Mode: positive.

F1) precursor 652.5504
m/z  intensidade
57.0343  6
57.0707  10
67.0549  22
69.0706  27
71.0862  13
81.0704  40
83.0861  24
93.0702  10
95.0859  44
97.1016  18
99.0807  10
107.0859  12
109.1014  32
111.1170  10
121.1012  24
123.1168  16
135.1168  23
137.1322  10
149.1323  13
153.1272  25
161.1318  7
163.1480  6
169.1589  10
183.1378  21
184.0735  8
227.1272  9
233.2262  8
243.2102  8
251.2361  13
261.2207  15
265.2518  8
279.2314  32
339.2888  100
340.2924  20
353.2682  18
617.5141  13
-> Composition C39H74NO6+; not identified further. Class: Glycerolipids. Confidence 1.00. It comes off at 8.6 min.
Assigned peaks: 617.5141 = C39H69O5+ loss of H2O + NH3; 233.2262 = C17H29+; 183.1378 = C11H19O2+; 169.1589 = C11H21O+; 163.1480 = C12H19+; 153.1272 = C10H17O+; 149.1323 = C11H17+; 137.1322 = C10H17+; 135.1168 = C10H15+; 123.1168 = C9H15+; 121.1012 = C9H13+; 111.1170 = C8H15+; 109.1014 = C8H13+; 107.0859 = C8H11+; 99.0807 = C6H11O+; 97.1016 = C7H13+; 95.0859 = C7H11+; 93.0702 = C7H9+; 83.0861 = C6H11+; 81.0704 = C6H9+; 71.0862 = C5H11+; 69.0706 = C5H9+; 67.0549 = C5H7+; 57.0707 = C4H9+; 57.0343 = C3H5O+

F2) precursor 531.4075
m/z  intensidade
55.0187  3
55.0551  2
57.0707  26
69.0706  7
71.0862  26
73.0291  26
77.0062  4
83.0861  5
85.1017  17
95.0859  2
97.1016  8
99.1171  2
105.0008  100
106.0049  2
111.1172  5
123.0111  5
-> [M+H]+ of C30H58O5S; probably CCCCCCCCCCCCOC(=O)CCSCCC(=O)OCCCCCCC(O)CCCCC or a near isomer. Class: Carboxylic acids and derivatives. Confidence 0.86. It comes off at 8.6 min.
Assigned peaks: 123.0111 = C3H7O3S+; 111.1172 = C8H15+; 105.0008 = C3H5O2S+; 97.1016 = C7H13+; 85.1017 = C6H13+; 83.0861 = C6H11+; 73.0291 = C3H5O2+; 71.0862 = C5H11+; 69.0706 = C5H9+; 57.0707 = C4H9+
Possible structures for C30H58O5S [M+H]+ (probability): Didodecyl 3,3'-sulphinylbispropionate, CCCCCCCCCCCCOC(=O)CC[S+]([O-])CCC(=O)OCCCCCCCCCCCC: 30%; CCCCCCCCCCCCOC(=O)CCSCCC(=O)OCCCCCCC(O)CCCCC: 5%; CCCCCCCCCCCCOC(=O)CCSCC(O)C(=O)OCCCCCCCCCCCC: 4%; CC(C)CCCCCCCCCOC(=O)CC[S+]([O-])CCC(=O)OCCCCCCCCCC(C)C (in silico): 3%; CCCCCCCCCCCCOC(=O)CCSCCC(=O)OCCCCCCCCCCCCO (in silico): 3%; something else: 55%

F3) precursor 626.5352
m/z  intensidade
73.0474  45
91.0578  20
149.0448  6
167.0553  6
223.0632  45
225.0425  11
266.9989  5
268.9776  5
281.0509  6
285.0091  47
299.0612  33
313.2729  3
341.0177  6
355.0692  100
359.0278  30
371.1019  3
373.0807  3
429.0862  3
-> Composition C37H72NO6+; not identified further. This scan alone may not settle the call. Much of the strong signal is not assigned to this ion. It comes off at 8.6 min.

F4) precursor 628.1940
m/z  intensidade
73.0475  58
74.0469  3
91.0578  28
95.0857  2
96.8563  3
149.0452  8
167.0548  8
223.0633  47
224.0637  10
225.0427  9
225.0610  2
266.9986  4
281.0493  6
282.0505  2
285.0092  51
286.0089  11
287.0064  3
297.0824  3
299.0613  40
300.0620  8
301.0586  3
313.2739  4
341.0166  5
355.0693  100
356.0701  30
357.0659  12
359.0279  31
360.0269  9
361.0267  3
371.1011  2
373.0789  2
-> Reads as siloxane background ion. Confidence 0.95. It comes off at 8.6 min.

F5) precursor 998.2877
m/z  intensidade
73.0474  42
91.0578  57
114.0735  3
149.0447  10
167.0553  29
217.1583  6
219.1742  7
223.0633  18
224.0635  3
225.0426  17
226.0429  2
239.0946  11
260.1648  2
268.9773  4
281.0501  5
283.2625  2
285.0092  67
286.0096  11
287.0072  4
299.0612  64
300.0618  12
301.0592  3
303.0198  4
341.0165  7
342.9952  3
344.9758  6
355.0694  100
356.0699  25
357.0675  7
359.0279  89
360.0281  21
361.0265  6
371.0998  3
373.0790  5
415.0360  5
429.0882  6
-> Reads as siloxane background ion. Confidence 0.95. It comes off at 8.7 min.

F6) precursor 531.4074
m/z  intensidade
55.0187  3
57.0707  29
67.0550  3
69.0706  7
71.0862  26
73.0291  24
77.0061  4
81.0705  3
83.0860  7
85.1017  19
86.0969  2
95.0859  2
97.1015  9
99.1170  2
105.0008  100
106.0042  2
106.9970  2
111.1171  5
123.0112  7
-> [M+H]+ of C30H58O5S; probably CCCCCCCCCCCCOC(=O)CCSCCC(=O)OCCCCCCC(O)CCCCC or a near isomer. Class: Carboxylic acids and derivatives. Confidence 0.86. It comes off at 8.7 min.
Assigned peaks: 123.0112 = C3H7O3S+; 111.1171 = C8H15+; 105.0008 = C3H5O2S+; 97.1015 = C7H13+; 85.1017 = C6H13+; 83.0860 = C6H11+; 77.0061 = C2H5OS+; 73.0291 = C3H5O2+; 71.0862 = C5H11+; 69.0706 = C5H9+; 57.0707 = C4H9+
Possible structures for C30H58O5S [M+H]+ (probability): Didodecyl 3,3'-sulphinylbispropionate, CCCCCCCCCCCCOC(=O)CC[S+]([O-])CCC(=O)OCCCCCCCCCCCC: 30%; CCCCCCCCCCCCOC(=O)CCSCCC(=O)OCCCCCCC(O)CCCCC: 5%; CCCCCCCCCCCCOC(=O)CCSCC(O)C(=O)OCCCCCCCCCCCC: 4%; CC(C)CCCCCCCCCOC(=O)CC[S+]([O-])CCC(=O)OCCCCCCCCCC(C)C (in silico): 3%; CCCCCCCCCCCCOC(=O)CCSCCC(=O)OCCCCCCCCCCCCO (in silico): 3%; something else: 55%

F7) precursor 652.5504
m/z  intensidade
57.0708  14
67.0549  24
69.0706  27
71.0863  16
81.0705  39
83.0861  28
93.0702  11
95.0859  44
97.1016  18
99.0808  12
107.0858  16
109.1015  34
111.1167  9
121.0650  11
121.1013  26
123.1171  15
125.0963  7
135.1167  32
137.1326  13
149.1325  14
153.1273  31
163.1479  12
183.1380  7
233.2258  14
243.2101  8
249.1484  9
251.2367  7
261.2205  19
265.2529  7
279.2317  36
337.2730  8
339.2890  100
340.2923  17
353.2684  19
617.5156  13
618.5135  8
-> Composition C39H74NO6+; not identified further. Class: Glycerolipids. Confidence 1.00. It comes off at 8.7 min.
Assigned peaks: 617.5156 = C39H69O5+ loss of H2O + NH3; 353.2684 = C21H37O4+; 279.2317 = C18H31O2+; 265.2529 = C18H33O+; 251.2367 = C17H31O+; 249.1484 = C15H21O3+; 183.1380 = C11H19O2+; 163.1479 = C12H19+; 153.1273 = C10H17O+; 149.1325 = C11H17+; 137.1326 = C10H17+; 135.1167 = C10H15+; 125.0963 = C8H13O+; 123.1171 = C9H15+; 121.1013 = C9H13+; 121.0650 = C8H9O+; 111.1167 = C8H15+; 109.1015 = C8H13+; 107.0858 = C8H11+; 99.0808 = C6H11O+; 97.1016 = C7H13+; 95.0859 = C7H11+; 93.0702 = C7H9+; 83.0861 = C6H11+; 81.0705 = C6H9+; 71.0863 = C5H11+; 69.0706 = C5H9+; 67.0549 = C5H7+; 57.0708 = C4H9+

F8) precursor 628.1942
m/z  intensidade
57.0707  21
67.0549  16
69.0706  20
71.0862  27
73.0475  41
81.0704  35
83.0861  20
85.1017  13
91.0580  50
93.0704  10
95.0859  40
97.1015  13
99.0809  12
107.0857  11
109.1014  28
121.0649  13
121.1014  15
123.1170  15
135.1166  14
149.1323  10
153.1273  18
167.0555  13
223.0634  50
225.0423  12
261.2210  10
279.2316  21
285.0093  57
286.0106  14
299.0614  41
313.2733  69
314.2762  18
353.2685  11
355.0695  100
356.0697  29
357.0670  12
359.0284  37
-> Reads as siloxane background ion. Confidence 0.95. It comes off at 8.8 min.

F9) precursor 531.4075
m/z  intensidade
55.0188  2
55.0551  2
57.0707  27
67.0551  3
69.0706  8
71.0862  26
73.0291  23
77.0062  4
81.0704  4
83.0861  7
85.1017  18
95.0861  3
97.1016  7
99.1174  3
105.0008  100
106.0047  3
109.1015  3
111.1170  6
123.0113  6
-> [M+H]+ of C30H58O5S; probably CCCCCCCCCCCCOC(=O)CCSCCC(=O)OCCCCCCC(O)CCCCC or a near isomer. Confidence 0.85. It comes off at 8.8 min.
Assigned peaks: 123.0113 = C3H7O3S+; 111.1170 = C8H15+; 105.0008 = C3H5O2S+; 97.1016 = C7H13+; 85.1017 = C6H13+; 83.0861 = C6H11+; 73.0291 = C3H5O2+; 71.0862 = C5H11+; 69.0706 = C5H9+; 57.0707 = C4H9+
Possible structures for C30H58O5S [M+H]+ (probability): Didodecyl 3,3'-sulphinylbispropionate, CCCCCCCCCCCCOC(=O)CC[S+]([O-])CCC(=O)OCCCCCCCCCCCC: 30%; CCCCCCCCCCCCOC(=O)CCSCCC(=O)OCCCCCCC(O)CCCCC: 5%; CCCCCCCCCCCCOC(=O)CCSCC(O)C(=O)OCCCCCCCCCCCC: 4%; CC(C)CCCCCCCCCOC(=O)CC[S+]([O-])CCC(=O)OCCCCCCCCCC(C)C (in silico): 3%; CCCCCCCCCCCCOC(=O)CCSCCC(=O)OCCCCCCCCCCCCO (in silico): 3%; something else: 55%

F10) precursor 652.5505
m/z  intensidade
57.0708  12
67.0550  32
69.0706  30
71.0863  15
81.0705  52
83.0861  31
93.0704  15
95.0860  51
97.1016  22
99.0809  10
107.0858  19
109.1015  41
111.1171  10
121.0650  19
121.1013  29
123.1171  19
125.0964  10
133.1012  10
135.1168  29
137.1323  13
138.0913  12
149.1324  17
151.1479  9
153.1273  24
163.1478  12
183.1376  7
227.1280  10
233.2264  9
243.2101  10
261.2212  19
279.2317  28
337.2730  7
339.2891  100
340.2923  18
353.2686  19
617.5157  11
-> Composition C39H74NO6+; not identified further. Confidence 1.00. It comes off at 8.8 min.
Assigned peaks: 617.5157 = C39H69O5+ loss of H2O + NH3; 353.2686 = C21H37O4+; 279.2317 = C18H31O2+; 261.2212 = C18H29O+; 233.2264 = C17H29+; 227.1280 = C12H19O4+; 183.1376 = C11H19O2+; 163.1478 = C12H19+; 153.1273 = C10H17O+; 151.1479 = C11H19+; 149.1324 = C11H17+; 137.1323 = C10H17+; 135.1168 = C10H15+; 133.1012 = C10H13+; 125.0964 = C8H13O+; 123.1171 = C9H15+; 121.1013 = C9H13+; 121.0650 = C8H9O+; 111.1171 = C8H15+; 109.1015 = C8H13+; 107.0858 = C8H11+; 99.0809 = C6H11O+; 97.1016 = C7H13+; 95.0860 = C7H11+; 93.0704 = C7H9+; 83.0861 = C6H11+; 81.0705 = C6H9+; 71.0863 = C5H11+; 69.0706 = C5H9+; 67.0550 = C5H7+; 57.0708 = C4H9+

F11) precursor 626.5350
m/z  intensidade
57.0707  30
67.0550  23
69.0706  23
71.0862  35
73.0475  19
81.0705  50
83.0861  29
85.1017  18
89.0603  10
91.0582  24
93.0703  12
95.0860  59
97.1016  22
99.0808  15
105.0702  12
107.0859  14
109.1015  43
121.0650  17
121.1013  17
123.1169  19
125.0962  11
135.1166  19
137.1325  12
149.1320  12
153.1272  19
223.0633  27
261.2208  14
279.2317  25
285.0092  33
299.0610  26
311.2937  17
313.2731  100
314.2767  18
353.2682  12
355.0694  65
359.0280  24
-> Composition C37H72NO6+; not identified further. Confidence 1.00. It comes off at 8.8 min.
Assigned peaks: 279.2317 = C18H31O2+; 153.1272 = C10H17O+; 149.1320 = C11H17+; 137.1325 = C10H17+; 135.1166 = C10H15+; 125.0962 = C8H13O+; 123.1169 = C9H15+; 121.1013 = C9H13+; 121.0650 = C8H9O+; 109.1015 = C8H13+; 107.0859 = C8H11+; 105.0702 = C8H9+; 99.0808 = C6H11O+; 97.1016 = C7H13+; 95.0860 = C7H11+; 93.0703 = C7H9+; 85.1017 = C6H13+; 83.0861 = C6H11+; 81.0705 = C6H9+; 71.0862 = C5H11+; 69.0706 = C5H9+; 67.0550 = C5H7+; 57.0707 = C4H9+

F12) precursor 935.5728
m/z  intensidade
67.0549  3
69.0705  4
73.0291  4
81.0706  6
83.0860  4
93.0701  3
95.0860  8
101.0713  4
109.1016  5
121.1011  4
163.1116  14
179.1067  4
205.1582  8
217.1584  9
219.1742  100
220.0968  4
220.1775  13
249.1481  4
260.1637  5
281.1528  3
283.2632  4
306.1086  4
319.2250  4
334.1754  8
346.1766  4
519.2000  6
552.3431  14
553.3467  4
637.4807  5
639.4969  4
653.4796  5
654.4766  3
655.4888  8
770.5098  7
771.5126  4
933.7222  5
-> By mass alone: 109.1016 C8H13+, 95.0860 C7H11+. It comes off at 8.8 min.

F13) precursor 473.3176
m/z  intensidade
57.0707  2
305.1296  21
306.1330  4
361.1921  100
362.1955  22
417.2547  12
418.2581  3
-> Ion C29H46O3P+, likely [M+H]+ of C29H45O3P; structure open. It comes off at 8.8 min.

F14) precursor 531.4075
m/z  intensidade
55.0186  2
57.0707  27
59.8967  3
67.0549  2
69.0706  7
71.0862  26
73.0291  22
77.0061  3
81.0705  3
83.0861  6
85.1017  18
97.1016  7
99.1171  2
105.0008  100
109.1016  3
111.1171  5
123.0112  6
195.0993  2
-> [M+H]+ of C30H58O5S; probably CCCCCCCCCCCCOC(=O)CCSCCC(=O)OCCCCCCC(O)CCCCC or a near isomer. Confidence 0.85. It comes off at 8.9 min.
Assigned peaks: 123.0112 = C3H7O3S+; 111.1171 = C8H15+; 105.0008 = C3H5O2S+; 97.1016 = C7H13+; 85.1017 = C6H13+; 83.0861 = C6H11+; 73.0291 = C3H5O2+; 71.0862 = C5H11+; 69.0706 = C5H9+; 57.0707 = C4H9+
Possible structures for C30H58O5S [M+H]+ (probability): Didodecyl 3,3'-sulphinylbispropionate, CCCCCCCCCCCCOC(=O)CC[S+]([O-])CCC(=O)OCCCCCCCCCCCC: 30%; CCCCCCCCCCCCOC(=O)CCSCCC(=O)OCCCCCCC(O)CCCCC: 5%; CCCCCCCCCCCCOC(=O)CCSCC(O)C(=O)OCCCCCCCCCCCC: 4%; CC(C)CCCCCCCCCOC(=O)CC[S+]([O-])CCC(=O)OCCCCCCCCCC(C)C (in silico): 3%; CCCCCCCCCCCCOC(=O)CCSCCC(=O)OCCCCCCCCCCCCO (in silico): 3%; something else: 55%

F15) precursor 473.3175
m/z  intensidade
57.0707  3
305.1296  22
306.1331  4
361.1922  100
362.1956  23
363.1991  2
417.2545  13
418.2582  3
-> Ion C29H46O3P+, likely [M+H]+ of C29H45O3P; structure open. It comes off at 8.9 min.

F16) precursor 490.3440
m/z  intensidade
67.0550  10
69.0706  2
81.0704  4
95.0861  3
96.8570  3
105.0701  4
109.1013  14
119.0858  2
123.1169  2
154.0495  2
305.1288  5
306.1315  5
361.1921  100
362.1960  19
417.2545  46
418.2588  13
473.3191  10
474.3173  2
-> Tentative composition C29H49NO3P+. It comes off at 8.9 min.

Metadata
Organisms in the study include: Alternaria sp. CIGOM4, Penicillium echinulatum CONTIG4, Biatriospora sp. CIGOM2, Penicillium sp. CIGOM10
MS platform: Q Exactive Plus
Extract: methanol-chloroform 1:1, defatted with hexane
Material: fungal solid rice culture extract
Project: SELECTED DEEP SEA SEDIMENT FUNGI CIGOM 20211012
Tags: marine fungi, deep-sea sediments, metabolomics
